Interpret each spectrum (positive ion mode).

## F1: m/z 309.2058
105.034 999 C7H5O+
283.026 593
99.044 495 C5H7O2+
107.086 478 C8H11+
125.098 414
121.103 374
109.065 371 C7H9O+
123.082 360
119.087 334
239.000 333
Call: The ion is C18H29O4+. A better scan would help confirm this. Estimated probability 0.97. Elutes at 3.0 min.

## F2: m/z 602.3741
215.128 999 C11H19O4+
89.060 204 C4H9O2+
259.154 135 C13H23O5+
216.131 125
133.086 119 C6H13O3+
303.180 93 C15H27O6+
125.096 92
567.350 46
99.046 44
97.103 43
Call: Best ion formula, uncertain: C27H56NO13+. Another ion of the same compound would help confirm this. Estimated probability 0.68. Elutes at 3.5 min.

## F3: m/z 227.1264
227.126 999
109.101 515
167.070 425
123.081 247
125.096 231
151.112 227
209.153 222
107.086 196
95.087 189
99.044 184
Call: By mass alone: 151.112 C10H15O+, 109.101 C8H13+, 107.086 C8H11+, 99.044 C5H7O2+. Elutes at 3.7 min.

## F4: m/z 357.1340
95.086 999 C7H11+
137.060 599 C8H9O2+
125.096 538
307.096 424 C19H15O4+ (CH6O2 lost)
107.086 389 C8H11+
109.102 347 C8H13+
325.107 337 C19H17O5+ (CH4O lost)
81.071 321
97.102 314 C7H13+
340.131 302 C20H20O5+•
Call: Likely formula C20H20O6 ([M+H]+, ion C20H21O6+). Estimated probability 0.74. Elutes at 3.9 min.
Structure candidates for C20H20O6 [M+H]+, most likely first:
Pluviatilol, COc1cc(C2OCC3C(c4ccc5c(c4)OCO5)OCC23)ccc1O (0.21)
Conidendrin, COc1cc(C2c3cc(O)c(OC)cc3CC3C(=O)OCC32)ccc1O (0.18)
Balanophonin, COc1cc(C2Oc3c(OC)cc(C=CC=O)cc3C2CO)ccc1O (0.09)
Pluviatolide, COc1cc(CC2C(=O)OCC2Cc2ccc3c(c2)OCO3)ccc1O (0.05)
Cubebin, OC1OCC(Cc2ccc3c(c2)OCO3)C1Cc1ccc2c(c1)OCO2 (0.04)
not listed (0.43)

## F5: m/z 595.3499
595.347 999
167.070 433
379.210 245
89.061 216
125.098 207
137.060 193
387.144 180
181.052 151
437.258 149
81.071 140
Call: No annotation. Elutes at 4.0 min.

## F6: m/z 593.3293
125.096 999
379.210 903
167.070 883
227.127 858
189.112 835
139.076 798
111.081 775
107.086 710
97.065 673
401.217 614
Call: By mass alone: 139.076 C8H11O2+, 111.081 C7H11O+, 107.086 C8H11+, 97.065 C6H9O+. Elutes at 4.2 min.

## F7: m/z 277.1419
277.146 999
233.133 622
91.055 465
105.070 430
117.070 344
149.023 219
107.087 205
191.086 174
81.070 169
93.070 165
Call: By mass alone: 117.070 C9H9+, 105.070 C8H9+, 93.070 C7H9+, 91.055 C7H7+, 81.070 C6H9+. Possible markers: 91.055 (benzyl or tropylium). Elutes at 4.2 min.

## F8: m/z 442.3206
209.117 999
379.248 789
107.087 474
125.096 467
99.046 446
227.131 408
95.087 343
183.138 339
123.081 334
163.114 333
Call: Not annotated. Elutes at 4.3 min.

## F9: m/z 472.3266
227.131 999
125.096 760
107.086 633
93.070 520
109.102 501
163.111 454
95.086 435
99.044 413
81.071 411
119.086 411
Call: By mass alone: 119.086 C9H11+, 109.102 C8H13+, 107.086 C8H11+, 99.044 C5H7O2+, 95.086 C7H11+, 93.070 C7H9+. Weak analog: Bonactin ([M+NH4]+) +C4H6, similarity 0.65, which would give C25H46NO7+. Elutes at 4.5 min.

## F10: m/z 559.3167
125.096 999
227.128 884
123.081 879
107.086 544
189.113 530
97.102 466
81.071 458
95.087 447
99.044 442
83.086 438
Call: Candidate ion formulas, none certain: C34H43N2O5+ 0.57. If C34H43N2O5+: fragments: 227.128 C12H19O4+, 189.113 C9H17O4+, 107.086 C8H11+, 99.044 C5H7O2+, 97.102 C7H13+, 83.086 C6H11+, 81.071 C6H9+. Elutes at 4.5 min.

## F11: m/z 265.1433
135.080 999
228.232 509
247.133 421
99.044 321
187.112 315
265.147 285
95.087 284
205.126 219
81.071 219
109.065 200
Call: The ion is C15H21O4+. Elutes at 4.6 min.

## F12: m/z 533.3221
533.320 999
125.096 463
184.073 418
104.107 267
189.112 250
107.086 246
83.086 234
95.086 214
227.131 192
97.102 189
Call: By mass alone: 107.086 C8H11+, 104.107 C5H14NO+, 97.102 C7H13+, 95.086 C7H11+, 83.086 C6H11+. Possible markers: 104.107 (choline). Elutes at 4.6 min.

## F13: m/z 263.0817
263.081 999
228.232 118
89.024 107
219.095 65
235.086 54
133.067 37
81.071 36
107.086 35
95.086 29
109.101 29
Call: Losses from the precursor: CO to 235.086. By mass alone: 109.101 C8H13+, 107.086 C8H11+, 95.086 C7H11+, 89.024 C3H5O3+. Elutes at 4.6 min.

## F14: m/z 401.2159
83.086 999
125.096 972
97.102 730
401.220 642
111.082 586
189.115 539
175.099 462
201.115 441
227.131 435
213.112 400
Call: The ion is C20H33O8+. A better scan would help confirm this. Elutes at 4.8 min.

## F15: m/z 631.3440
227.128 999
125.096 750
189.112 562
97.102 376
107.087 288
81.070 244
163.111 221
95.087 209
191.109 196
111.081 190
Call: By mass alone: 111.081 C7H11O+, 97.102 C7H13+, 81.070 C6H9+. Candidate ion formulas, none certain: C30H51N2O12+ 0.08. Elutes at 4.8 min.

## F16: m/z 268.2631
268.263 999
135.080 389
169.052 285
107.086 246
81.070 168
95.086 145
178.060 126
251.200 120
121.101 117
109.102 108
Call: The ion is C17H34NO+. Another ion of the same compound would help confirm this. Elutes at 4.9 min.

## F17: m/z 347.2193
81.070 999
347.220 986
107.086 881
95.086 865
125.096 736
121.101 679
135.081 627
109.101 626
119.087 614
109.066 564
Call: The ion is C19H32NaO4+. Another ion of the same compound would help confirm this. Elutes at 4.9 min.

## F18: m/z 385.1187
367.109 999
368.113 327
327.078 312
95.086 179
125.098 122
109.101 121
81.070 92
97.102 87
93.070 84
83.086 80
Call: Losses from the precursor: H2O to 367.109. By mass alone: 109.101 C8H13+, 97.102 C7H13+, 95.086 C7H11+, 93.070 C7H9+, 83.086 C6H11+, 81.070 C6H9+. Elutes at 5.0 min.

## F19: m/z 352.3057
89.060 999
335.279 398 C18H39O5+ (NH3 lost)
133.086 392
195.123 330 C8H19O5+
85.102 216 C6H13+
200.128 215
312.253 209
182.118 186
81.071 128 C6H9+
95.086 122 C7H11+
Call: Tentatively 2-[2-[2-(2-decoxyethoxy)ethoxy]ethoxy]ethanol, CCCCCCCCCCOCCOCCOCCOCCO or a related isomer (C18H38O5, [M+NH4]+). Estimated probability 0.51. Elutes at 5.3 min.
Structure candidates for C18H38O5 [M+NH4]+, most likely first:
2-[2-[2-(2-decoxyethoxy)ethoxy]ethoxy]ethanol, CCCCCCCCCCOCCOCCOCCOCCO (0.43)
2-[2-[2-[2-(8-methylnonoxy)ethoxy]ethoxy]ethoxy]ethanol, CC(C)CCCCCCCOCCOCCOCCOCCO (0.06)
not listed (0.51)

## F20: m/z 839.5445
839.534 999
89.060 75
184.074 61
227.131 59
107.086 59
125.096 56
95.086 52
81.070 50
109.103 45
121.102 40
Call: By mass alone: 121.102 C9H13+, 107.086 C8H11+, 95.086 C7H11+, 89.060 C4H9O2+, 81.070 C6H9+. Possible markers: 89.060 (polyethylene glycol unit). Elutes at 5.3 min.

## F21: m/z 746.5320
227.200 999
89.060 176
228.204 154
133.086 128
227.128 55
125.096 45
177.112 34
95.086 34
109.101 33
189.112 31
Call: Candidate ion formulas, none certain: C40H77NO9P+ 0.72. The first would be C40H76NO9P as [M+H]+. If C40H77NO9P+: fragment formulas: 227.200 C14H27O2+, 227.128 C12H19O4+. Elutes at 5.4 min.

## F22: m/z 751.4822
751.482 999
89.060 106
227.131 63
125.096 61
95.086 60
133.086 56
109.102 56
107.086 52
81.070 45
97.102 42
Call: By mass alone: 133.086 C6H13O3+, 109.102 C8H13+, 107.086 C8H11+, 97.102 C7H13+, 95.086 C7H11+, 89.060 C4H9O2+, 81.070 C6H9+. Possible markers: 133.086 (polyethylene glycol unit), 89.060 (polyethylene glycol unit). Elutes at 5.4 min.

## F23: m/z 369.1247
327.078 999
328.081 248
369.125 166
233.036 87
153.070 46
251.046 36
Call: Losses from the precursor: C3H6 to 327.078. Candidate ion formulas, none certain: C21H22O4P+ 0.76; C22H22ClO3+ 0.21. The first would be C21H21O4P as [M+H]+. If C21H22O4P+: assigned ions: 327.078 C18H16O4P+, 233.036 C12H10O3P+, 153.070 C12H9+. Elutes at 5.5 min.

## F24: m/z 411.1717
327.078 999 C18H16O4P+ (C6H12 lost)
369.125 419 C21H22O4P+ (C3H6 lost)
328.081 232
370.128 123
411.172 104 C24H28O4P+ precursor
233.036 41 C12H10O3P+
Call: Likely formula C24H27O4P ([M+H]+, ion C24H28O4P+). Estimated probability 0.99. Elutes at 5.7 min.
Structure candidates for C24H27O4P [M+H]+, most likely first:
Bis(2-isopropylphenyl) phenyl phosphate, CC(C)c1ccccc1OP(=O)(Oc1ccccc1)Oc1ccccc1C(C)C (0.18)
not listed (0.82)

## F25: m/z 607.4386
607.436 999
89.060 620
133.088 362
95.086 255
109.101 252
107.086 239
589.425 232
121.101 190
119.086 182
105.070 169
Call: By mass alone: 121.101 C9H13+, 119.086 C9H11+, 109.101 C8H13+, 107.086 C8H11+, 105.070 C8H9+, 95.086 C7H11+, 89.060 C4H9O2+. Possible markers: 89.060 (polyethylene glycol unit). Elutes at 5.7 min.

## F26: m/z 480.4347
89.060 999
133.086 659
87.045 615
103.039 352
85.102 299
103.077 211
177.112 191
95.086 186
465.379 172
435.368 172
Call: By mass alone: 133.086 C6H13O3+, 103.039 C4H7O3+, 95.086 C7H11+, 89.060 C4H9O2+, 87.045 C4H7O2+, 85.102 C6H13+. Possible markers: 133.086 (polyethylene glycol unit), 89.060 (polyethylene glycol unit). Elutes at 5.8 min.

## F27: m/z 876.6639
89.060 999 C4H9O2+
133.086 548 C6H13O3+
117.091 201 C6H13O2+
177.112 181 C8H17O4+
85.102 181 C6H13+
87.045 167
227.204 89
83.086 46 C6H11+
97.102 43
313.313 36
Call: Tentatively CCCCCCCCCCCCCCCCOCCOCCOCCOCCOCCOCCOCCOCCOCCOCCOCCOCCOCCOCCO or a related isomer (C44H90O15, [M+NH4]+). Estimated probability 0.52. Elutes at 6.0 min.
Structure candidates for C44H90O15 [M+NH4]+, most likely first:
CCCCCCCCCCCCCCCCOCCOCCOCCOCCOCCOCCOCCOCCOCCOCCOCCOCCOCCOCCO (0.43)
not listed (0.57)

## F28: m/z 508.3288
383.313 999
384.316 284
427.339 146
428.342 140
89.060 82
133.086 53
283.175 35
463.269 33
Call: By mass alone: 133.086 C6H13O3+, 89.060 C4H9O2+. Elutes at 6.2 min.

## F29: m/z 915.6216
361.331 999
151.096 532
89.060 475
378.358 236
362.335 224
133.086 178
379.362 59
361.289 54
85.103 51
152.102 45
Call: By mass alone: 133.086 C6H13O3+, 89.060 C4H9O2+. Possible markers: 133.086 (polyethylene glycol unit), 89.060 (polyethylene glycol unit). Elutes at 6.2 min.

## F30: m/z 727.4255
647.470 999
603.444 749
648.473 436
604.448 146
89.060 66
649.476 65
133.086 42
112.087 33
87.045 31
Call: Losses from the precursor: SO3 to 647.470. By mass alone: 89.060 C4H9O2+. Elutes at 6.3 min.

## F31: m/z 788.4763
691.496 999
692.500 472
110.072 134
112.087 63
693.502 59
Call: By mass alone: 112.087 C5H10N3+, 110.072 C5H8N3+. Elutes at 6.3 min.

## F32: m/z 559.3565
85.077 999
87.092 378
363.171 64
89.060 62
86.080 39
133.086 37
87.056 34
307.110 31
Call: By mass alone: 89.060 C4H9O2+, 87.092 C4H11N2+, 85.077 C4H9N2+. Elutes at 6.4 min.

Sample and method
Sample origin: Homo sapiens
MS platform: Q Exactive
Preparation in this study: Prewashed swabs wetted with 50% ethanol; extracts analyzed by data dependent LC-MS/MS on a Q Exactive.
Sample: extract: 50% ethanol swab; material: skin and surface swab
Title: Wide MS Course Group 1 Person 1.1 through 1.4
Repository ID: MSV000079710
